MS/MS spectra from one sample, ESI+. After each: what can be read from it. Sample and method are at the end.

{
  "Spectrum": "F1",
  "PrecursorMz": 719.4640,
  "ms2": [[719.4652, 36, "C39H69NaO8P+ (precursor)"], [623.4973, 18], [622.4907, 51, "C39H67NaO4+•"], [621.4848, 100, "C39H66NaO4+ loss of H3PO4"], [601.5123, 22], [600.5044, 30], [599.5023, 71, "C37H68NaO4+"], [576.5027, 30], [575.5008, 44], [484.3584, 36], [461.3615, 16], [460.3586, 86], [263.2232, 16], [222.1175, 27], [184.0535, 16], [130.0619, 24], [123.0930, 14], [120.9422, 16]]
}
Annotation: Probably PA 36:4, C39H69O8P, as [M+Na]+. RT = 5.8 min

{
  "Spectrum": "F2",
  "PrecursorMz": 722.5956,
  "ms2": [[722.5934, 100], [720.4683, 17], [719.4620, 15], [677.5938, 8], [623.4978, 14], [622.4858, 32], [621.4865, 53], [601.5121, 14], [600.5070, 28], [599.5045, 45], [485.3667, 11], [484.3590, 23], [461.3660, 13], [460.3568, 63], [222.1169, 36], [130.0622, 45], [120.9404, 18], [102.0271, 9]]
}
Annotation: No annotation. RT = 5.8 min

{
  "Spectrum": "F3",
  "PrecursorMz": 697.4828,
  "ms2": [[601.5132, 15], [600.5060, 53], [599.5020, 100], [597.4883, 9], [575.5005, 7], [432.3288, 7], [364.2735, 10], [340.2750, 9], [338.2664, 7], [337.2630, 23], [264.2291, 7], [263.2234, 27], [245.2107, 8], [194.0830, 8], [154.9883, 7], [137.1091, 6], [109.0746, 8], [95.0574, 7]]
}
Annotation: Likely formula C39H69O8P ([M+H]+, ion C39H70O8P+). RT = 6.1 min

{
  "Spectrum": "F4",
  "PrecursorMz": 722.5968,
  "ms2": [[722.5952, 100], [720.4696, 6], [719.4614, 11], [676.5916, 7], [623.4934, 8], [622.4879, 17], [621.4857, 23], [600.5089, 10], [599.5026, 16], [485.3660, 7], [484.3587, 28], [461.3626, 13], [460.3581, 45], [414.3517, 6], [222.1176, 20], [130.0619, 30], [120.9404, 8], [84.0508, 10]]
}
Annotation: Mass differences fit CH2O2 to 676.5916. RT = 6.2 min

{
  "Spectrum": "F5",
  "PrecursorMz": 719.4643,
  "ms2": [[719.4636, 38, "C39H69NaO8P+ (precursor)"], [676.5892, 16], [623.4966, 13], [622.4897, 52, "C39H67NaO4+•"], [621.4852, 79, "C39H66NaO4+ loss of H3PO4"], [601.5117, 14], [600.5077, 30], [599.5021, 54, "C37H68NaO4+"], [576.5050, 17], [575.5025, 42], [485.3632, 14], [484.3598, 42], [461.3630, 23], [460.3584, 100], [222.1179, 38], [130.0617, 65], [120.9404, 18], [84.0511, 24]]
}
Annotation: Tentative composition C39H69NaO8P+. Class: Glycerophospholipids. RT = 6.2 min

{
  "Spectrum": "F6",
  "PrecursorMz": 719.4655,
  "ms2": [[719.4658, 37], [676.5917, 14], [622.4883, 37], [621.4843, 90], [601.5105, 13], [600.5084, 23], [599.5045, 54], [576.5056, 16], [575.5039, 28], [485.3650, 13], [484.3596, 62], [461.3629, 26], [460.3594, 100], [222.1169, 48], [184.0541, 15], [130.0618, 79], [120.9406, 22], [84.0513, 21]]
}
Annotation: Tentative composition C39H69NaO8P+. RT = 6.2 min

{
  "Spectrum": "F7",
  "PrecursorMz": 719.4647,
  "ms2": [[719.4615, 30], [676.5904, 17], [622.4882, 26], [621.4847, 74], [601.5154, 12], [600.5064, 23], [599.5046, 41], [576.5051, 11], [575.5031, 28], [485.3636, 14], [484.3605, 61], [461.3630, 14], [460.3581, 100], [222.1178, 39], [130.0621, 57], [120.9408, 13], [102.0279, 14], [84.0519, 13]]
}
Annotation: Tentative composition C39H69NaO8P+. RT = 6.3 min

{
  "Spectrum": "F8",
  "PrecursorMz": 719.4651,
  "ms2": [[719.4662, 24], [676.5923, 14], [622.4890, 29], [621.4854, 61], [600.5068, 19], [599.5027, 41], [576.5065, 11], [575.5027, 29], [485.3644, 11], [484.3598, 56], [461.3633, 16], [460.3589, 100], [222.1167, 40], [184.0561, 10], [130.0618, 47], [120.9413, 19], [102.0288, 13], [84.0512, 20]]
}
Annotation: Tentative composition C39H69NaO8P+. RT = 6.3 min

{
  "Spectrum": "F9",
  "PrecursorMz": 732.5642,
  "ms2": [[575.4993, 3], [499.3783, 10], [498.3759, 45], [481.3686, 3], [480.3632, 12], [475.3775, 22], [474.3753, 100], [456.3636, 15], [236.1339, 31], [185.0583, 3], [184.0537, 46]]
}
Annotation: Tentative composition C40H78NO10+. A better scan would help confirm this. RT = 6.4 min

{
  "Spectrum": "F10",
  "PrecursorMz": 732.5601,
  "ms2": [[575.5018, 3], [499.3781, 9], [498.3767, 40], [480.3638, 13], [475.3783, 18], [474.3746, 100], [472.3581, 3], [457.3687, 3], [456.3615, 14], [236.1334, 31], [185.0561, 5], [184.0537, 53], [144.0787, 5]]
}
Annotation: Tentative composition C40H78NO10+. A better scan would help confirm this. RT = 6.4 min

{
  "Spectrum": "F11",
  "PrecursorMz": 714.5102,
  "ms2": [[711.5959, 10], [621.4867, 55, "C34H70O7P+ loss of C5H3NO"], [613.4856, 9, "C39H65O5+"], [601.5132, 14], [600.5049, 43], [599.5045, 100], [578.5208, 10], [577.5173, 37, "C37H69O4+"], [576.5043, 16], [575.5031, 38, "C37H67O4+"], [337.2663, 11], [263.2220, 15, "C14H31O4+"], [175.1283, 6], [161.1103, 8], [123.0927, 7], [120.9402, 7], [109.0736, 7], [95.0568, 8]]
}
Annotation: Tentative composition C39H73NO8P+. A better scan would help confirm this. RT = 6.5 min

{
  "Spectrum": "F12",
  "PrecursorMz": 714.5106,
  "ms2": [[711.6006, 7], [622.4908, 9], [621.4836, 50, "C34H70O7P+ loss of C5H3NO"], [601.5129, 9], [600.5071, 42], [599.5040, 100], [578.5187, 12], [577.5180, 46, "C37H69O4+"], [576.5082, 14], [575.5035, 36, "C37H67O4+"], [337.2653, 11], [263.2250, 15, "C17H29NO+•"], [239.2215, 7], [154.9908, 7], [123.0926, 8], [120.9418, 6], [95.0576, 10], [81.0394, 7]]
}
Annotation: Tentative composition C39H73NO8P+. A better scan would help confirm this. RT = 6.5 min

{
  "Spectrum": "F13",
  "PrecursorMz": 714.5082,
  "ms2": [[711.5945, 10], [621.4836, 60, "C34H70O7P+ loss of C5H3NO"], [601.5174, 8], [600.5034, 29], [599.5023, 100], [578.5181, 20], [577.5169, 63, "C37H69O4+"], [576.5054, 19], [575.5015, 47, "C37H67O4+"], [337.2632, 6], [263.2230, 16, "C14H31O4+"], [184.0531, 9], [163.1262, 6], [154.9885, 8, "C6H4O3P+"], [120.9421, 12], [109.0754, 7], [95.0577, 10], [81.0406, 6]]
}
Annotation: Probably PE 34:3, C39H72NO8P, as [M+H]+. A better scan would help confirm this. RT = 6.5 min

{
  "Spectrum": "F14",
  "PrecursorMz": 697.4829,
  "ms2": [[694.5638, 9], [601.5120, 16], [600.5050, 48], [599.5021, 100, "C39H67O4+ loss of H3PO4"], [598.4821, 7], [597.4810, 18], [576.5067, 7], [575.5032, 11, "C37H67O4+"], [432.3263, 13], [364.2765, 8], [340.2727, 7], [337.2648, 19], [263.2226, 18, "C14H31O4+"], [194.0848, 8], [158.0591, 7], [154.9888, 7, "C6H4O3P+"], [123.0918, 9], [95.0568, 7]]
}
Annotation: Probably PA 36:4, C39H69O8P, as [M+H]+. RT = 6.7 min

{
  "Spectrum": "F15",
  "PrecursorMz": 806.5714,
  "ms2": [[806.5705, 100, "C46H81NO8P+ (precursor)"], [804.5530, 9], [749.5014, 7], [748.4945, 30, "C42H71NO8P+ loss of C4H10"], [747.4954, 61, "C43H72O8P+ loss of C3H9N"], [723.5609, 11], [625.5062, 8], [624.5049, 27], [623.5015, 79], [621.4844, 6], [602.5220, 11], [601.5176, 27, "C39H69O4+"], [576.5015, 6, "C36H66NO4+"], [575.5052, 7, "C37H67O4+"], [465.2311, 5], [184.0547, 9], [146.9594, 82], [86.0686, 8]]
}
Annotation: Tentative composition C46H81NO8P+. RT = 6.8 min

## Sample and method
Study organism: Several mushrooms species
Mass spectrometer: impact HD
Setting: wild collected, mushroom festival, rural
Extract: methanol
Material: mushroom fruiting body tissue
Study: Mount Pisgah Mushrooms 2019 Samples
